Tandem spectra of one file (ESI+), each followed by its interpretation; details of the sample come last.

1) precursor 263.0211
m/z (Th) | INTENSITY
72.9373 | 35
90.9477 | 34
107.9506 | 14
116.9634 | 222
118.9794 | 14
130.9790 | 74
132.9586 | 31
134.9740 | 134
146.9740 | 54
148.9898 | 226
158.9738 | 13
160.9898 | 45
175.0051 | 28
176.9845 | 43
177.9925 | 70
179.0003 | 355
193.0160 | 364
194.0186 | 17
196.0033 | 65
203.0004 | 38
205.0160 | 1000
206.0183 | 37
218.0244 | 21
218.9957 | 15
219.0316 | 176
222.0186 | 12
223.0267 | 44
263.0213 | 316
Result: Probably not a sample metabolite as such: iron adduct ion, FeC8H15O6+. Eluted at 0.5 min.

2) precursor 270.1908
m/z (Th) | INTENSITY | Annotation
57.0339 | 100 | C3H5O+
87.0441 | 444 | C4H7O2+ (loss of C7H21NO4)
89.0598 | 957 | C4H9O2+ (loss of C7H19NO4)
101.0595 | 85 | C5H9O2+ (loss of C6H19NO4)
107.0707 | 70 | C4H11O3+ (loss of C7H17NO3)
107.0858 | 81 | C8H11+ (loss of C3H17NO6)
133.0863 | 112 | 
151.0969 | 73 | C6H15O4+ (loss of C5H13NO2)
175.0966 | 1000 | C8H15O4+ (loss of C3H13NO2)
213.0100 | 306 | 
262.8591 | 79 | 
Result: Ion formula probably C11H28NO6+. Eluted at 0.6 min.

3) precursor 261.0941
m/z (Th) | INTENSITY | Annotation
56.9652 | 13 | 
90.9478 | 11 | 
133.0173 | 59 | 
151.0281 | 32 | 
159.9816 | 13 | 
173.0785 | 64 | C6H14NaO4+ (loss of C3H4O3)
177.0049 | 15 | 
177.9927 | 63 | 
187.0576 | 19 | 
191.0589 | 34 | 
196.0033 | 83 | 
203.0203 | 59 | 
203.0891 | 18 | 
218.0245 | 14 | 
229.0685 | 1000 | C8H14NaO6+ (loss of CH4O)
230.0719 | 40 | 
235.0492 | 13 | 
261.0948 | 932 | precursor
Result: C9H18NaO7+; most likely C9H18O7 as [M+Na]+. No structure assigned. Eluted at 0.6 min.

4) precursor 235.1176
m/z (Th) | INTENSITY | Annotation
59.0496 | 159 | C3H7O+ (loss of C7H12O5)
73.0287 | 27 | 
77.0599 | 19 | 
85.0285 | 25 | 
86.0602 | 74 | 
87.0442 | 669 | C4H7O2+ (loss of C6H12O4)
89.0598 | 551 | C4H9O2+ (loss of C6H10O4)
99.0441 | 45 | C5H7O2+ (loss of C5H12O4)
101.0237 | 38 | 
102.0553 | 24 | 
103.0391 | 1000 | C4H7O3+ (loss of C6H12O3)
103.0753 | 79 | C5H11O2+ (loss of C5H8O4)
104.0422 | 10 | 
113.9639 | 71 | 
121.0859 | 90 | C5H13O3+ (loss of C5H6O3)
131.0704 | 99 | C6H11O3+ (loss of C4H8O3)
131.9743 | 31 | 
133.0861 | 118 | 
147.0649 | 37 | 
163.0965 | 25 | 
210.9952 | 54 | 
229.0053 | 29 | 
235.1177 | 23 | precursor
Result: C10H19O6+; most likely C10H18O6 as [M+H]+. No structure assigned. Eluted at 0.7 min.
Structure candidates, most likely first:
  O=C1COCCOCCOCCOCCO1 as [M+H]+ (in silico): 0.12
  O=C(CO)OCCOCCOCCOCCO as [M+H-H2O]+: 0.05
  not listed: 0.83

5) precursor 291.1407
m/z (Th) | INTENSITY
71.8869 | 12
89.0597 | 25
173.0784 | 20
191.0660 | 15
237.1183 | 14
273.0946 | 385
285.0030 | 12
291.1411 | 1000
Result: Ion formula probably C11H24NaO7+. Another ion of the same compound would help confirm this. Eluted at 0.6 min.

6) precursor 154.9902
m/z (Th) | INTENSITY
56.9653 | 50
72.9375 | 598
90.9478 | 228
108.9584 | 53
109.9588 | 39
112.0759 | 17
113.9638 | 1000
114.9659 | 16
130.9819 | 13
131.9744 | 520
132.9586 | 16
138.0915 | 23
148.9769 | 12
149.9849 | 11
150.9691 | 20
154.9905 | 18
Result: Reads as inorganic or metal-containing ion. Eluted at 0.6 min.

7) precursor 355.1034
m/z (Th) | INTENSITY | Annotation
261.1309 | 1000 | C10H22NaO6+ (loss of CH2O3S)
262.1342 | 55 | 
291.1414 | 106 | C11H24NaO7+ (loss of O2S)
355.1043 | 158 | precursor
Result: C11H24NaO9S+; most likely C11H24O9S as [M+Na]+. No structure assigned. Eluted at 0.5 min.
Structure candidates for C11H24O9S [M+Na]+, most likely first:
  O=S(O)OCOCCOCCOCCOCCOCCO (in silico): 0.14
  not listed: 0.86

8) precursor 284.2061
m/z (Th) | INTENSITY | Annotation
89.0599 | 1000 | C4H9O2+ (loss of C8H21NO4)
133.0862 | 690 | 
177.1123 | 83 | 
181.1709 | 43 | 
215.0391 | 52 | 
226.9891 | 108 | 
239.1490 | 683 | C10H23O6+ (loss of C2H7N)
256.7212 | 46 | 
Result: Tentatively 3,6,9,12,15-Pentaoxaheptadecan-1-ol, CCOCCOCCOCCOCCOCCO (C12H26O6, [M+NH4]+). Class: Organooxygen compounds. Eluted at 0.5 min.
Structure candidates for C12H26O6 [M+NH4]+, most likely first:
  3,6,9,12,15-Pentaoxaheptadecan-1-ol, CCOCCOCCOCCOCCOCCO: 0.54
  not listed: 0.46

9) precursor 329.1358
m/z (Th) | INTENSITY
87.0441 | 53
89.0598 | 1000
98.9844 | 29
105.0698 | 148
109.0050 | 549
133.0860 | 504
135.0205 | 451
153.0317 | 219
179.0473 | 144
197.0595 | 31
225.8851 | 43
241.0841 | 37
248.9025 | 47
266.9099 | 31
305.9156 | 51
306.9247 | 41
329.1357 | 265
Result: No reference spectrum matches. Candidate ion formulas, none certain: C12H26O8P+ 0.65; C17H22NaO5+ 0.23. Top candidate: [M+H]+ of C12H25O8P. If C12H26O8P+: fragment formulas: 179.0473 C6H12O4P+, 153.0317 C4H10O4P+, 135.0205 C4H8O3P+, 109.0050 C2H6O3P+, 105.0698 C8H9+, 89.0598 C4H9O2+, 87.0441 C4H7O2+. Eluted at 0.6 min.

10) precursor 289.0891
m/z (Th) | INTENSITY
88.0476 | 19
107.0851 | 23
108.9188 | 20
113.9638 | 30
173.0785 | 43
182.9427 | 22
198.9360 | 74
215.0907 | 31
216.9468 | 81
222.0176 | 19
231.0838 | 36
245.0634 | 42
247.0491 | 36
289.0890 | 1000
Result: Ion formula probably C10H18NaO8+. This scan alone may not settle the call. Eluted at 0.6 min.

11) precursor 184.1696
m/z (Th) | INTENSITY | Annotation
84.0809 | 21 | 
102.0915 | 1000 | C5H12NO+ (loss of C6H10)
103.0949 | 20 | 
121.0283 | 13 | 
156.9751 | 15 | 
160.9172 | 131 | 
184.1696 | 174 | precursor
Result: C11H22NO+; most likely C11H21NO as [M+H]+. No structure assigned. Eluted at 0.6 min.

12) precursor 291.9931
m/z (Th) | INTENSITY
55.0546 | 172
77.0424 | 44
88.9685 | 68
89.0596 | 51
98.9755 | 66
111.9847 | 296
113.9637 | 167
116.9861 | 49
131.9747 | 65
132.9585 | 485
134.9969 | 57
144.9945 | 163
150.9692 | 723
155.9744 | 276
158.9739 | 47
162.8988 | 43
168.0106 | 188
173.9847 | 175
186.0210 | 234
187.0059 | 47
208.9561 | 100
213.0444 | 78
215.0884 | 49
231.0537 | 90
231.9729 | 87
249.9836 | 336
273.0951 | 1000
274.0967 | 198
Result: Probably not a sample metabolite as such: iron adduct ion, FeC14H8N2O2+. Eluted at 0.7 min.

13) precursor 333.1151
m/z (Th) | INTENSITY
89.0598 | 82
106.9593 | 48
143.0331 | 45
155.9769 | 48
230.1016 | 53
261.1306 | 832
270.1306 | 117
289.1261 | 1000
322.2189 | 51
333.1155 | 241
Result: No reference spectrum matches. Candidate ion formulas, none certain: C18H21O4S+ 0.27; C12H22NaO9+ 0.20. Losses from the precursor: CO2 to 289.1261. Small ions: 89.0598 C4H9O2+. Eluted at 0.6 min.

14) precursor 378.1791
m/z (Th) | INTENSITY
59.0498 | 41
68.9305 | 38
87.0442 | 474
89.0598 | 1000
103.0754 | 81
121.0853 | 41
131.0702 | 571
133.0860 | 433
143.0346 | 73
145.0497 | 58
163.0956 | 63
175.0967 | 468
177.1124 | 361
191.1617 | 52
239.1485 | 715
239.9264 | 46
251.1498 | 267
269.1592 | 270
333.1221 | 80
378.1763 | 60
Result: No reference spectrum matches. Formula: undetermined. Small ions: 145.0497 C6H9O4+, 131.0702 C6H11O3+, 103.0754 C5H11O2+, 89.0598 C4H9O2+, 87.0442 C4H7O2+. Possible markers: 89.0598 (polyethylene glycol unit). Eluted at 0.5 min.

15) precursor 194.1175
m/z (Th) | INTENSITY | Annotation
58.0656 | 179 | C3H8N+ (loss of C8H8O2)
61.0289 | 13 | 
71.0493 | 8 | 
72.9375 | 80 | 
82.9218 | 8 | 
87.0442 | 84 | C4H7O2+ (loss of C7H9N)
89.0599 | 112 | 
90.9477 | 19 | 
107.0491 | 18 | 
109.9585 | 11 | 
113.9638 | 328 | 
114.9663 | 9 | 
131.9745 | 231 | 
132.9039 | 50 | 
133.0861 | 14 | 
135.0112 | 14 | 
135.0442 | 688 | C8H7O2+ (loss of C3H9N)
136.0478 | 13 | 
138.0663 | 47 | 
170.9143 | 70 | 
184.9193 | 14 | 
188.9248 | 261 | 
194.1177 | 1000 | precursor
Result: [M]+ of C11H16NO2; a weak lead is (4-carboxyphenyl)methyl-trimethylazanium, C[N+](C)(C)Cc1ccc(C(=O)O)cc1 or something close to it. Eluted at 0.7 min.
Structure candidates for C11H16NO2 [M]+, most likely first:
  (4-carboxyphenyl)methyl-trimethylazanium, C[N+](C)(C)Cc1ccc(C(=O)O)cc1: 0.47
  (3-carboxyphenyl)methyl-trimethylazanium, C[N+](C)(C)Cc1cccc(C(=O)O)c1: 0.03
  not listed: 0.50

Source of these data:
MS platform: Q Exactive
Method: C18 RP-UHPLC Q Exactive positive
Run type: blank
Dataset: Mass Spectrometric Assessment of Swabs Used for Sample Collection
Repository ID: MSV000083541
